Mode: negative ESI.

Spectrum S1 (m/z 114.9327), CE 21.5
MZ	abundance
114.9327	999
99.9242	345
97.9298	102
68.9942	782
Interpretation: Reads as inorganic or metal-containing ion. A better scan would help confirm this. The spectrum may be mixed. Elutes at 27.2 min.

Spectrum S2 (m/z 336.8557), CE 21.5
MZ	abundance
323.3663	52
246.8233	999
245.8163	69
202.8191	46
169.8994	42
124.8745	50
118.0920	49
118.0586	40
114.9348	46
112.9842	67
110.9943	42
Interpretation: Reads as inorganic or metal-containing ion. A better scan would help confirm this. Elutes at 27.2 min.

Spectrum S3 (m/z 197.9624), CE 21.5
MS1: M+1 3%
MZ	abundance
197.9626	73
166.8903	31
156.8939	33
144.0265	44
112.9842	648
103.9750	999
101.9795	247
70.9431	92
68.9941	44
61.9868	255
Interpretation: Reads as inorganic or metal-containing ion. Elutes at 27.2 min.

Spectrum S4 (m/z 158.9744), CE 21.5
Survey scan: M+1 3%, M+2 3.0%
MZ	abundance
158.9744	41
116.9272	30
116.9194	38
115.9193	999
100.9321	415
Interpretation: Reads as inorganic or metal-containing ion. Elutes at 27.2 min.

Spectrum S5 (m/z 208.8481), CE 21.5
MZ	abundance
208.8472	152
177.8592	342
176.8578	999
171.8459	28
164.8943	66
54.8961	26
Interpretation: Reads as inorganic or metal-containing ion. Elutes at 27.2 min.

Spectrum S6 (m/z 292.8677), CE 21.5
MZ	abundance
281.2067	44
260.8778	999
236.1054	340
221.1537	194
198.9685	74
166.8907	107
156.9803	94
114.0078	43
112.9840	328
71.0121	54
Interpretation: Reads as inorganic or metal-containing ion. The spectrum may be mixed. Elutes at 27.2 min.

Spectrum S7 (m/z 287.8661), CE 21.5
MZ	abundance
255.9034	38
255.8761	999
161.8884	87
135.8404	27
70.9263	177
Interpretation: Reads as inorganic or metal-containing ion. A better scan would help confirm this. Elutes at 27.2 min.

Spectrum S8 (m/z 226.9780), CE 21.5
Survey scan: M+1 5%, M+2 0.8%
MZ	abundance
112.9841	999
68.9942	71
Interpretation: Reads as inorganic or metal-containing ion. A better scan would help confirm this. Elutes at 27.2 min.

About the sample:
Source: Solanum lycopersicum
Instrument: Thermo Q Exactive Plus Orbitrap
Method: C30 reversed phase, negative mode
Strain: Moneymaker
Extract: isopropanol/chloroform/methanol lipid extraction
Treatment: hypoxia (48 h waterlogging)
Material: roots
Run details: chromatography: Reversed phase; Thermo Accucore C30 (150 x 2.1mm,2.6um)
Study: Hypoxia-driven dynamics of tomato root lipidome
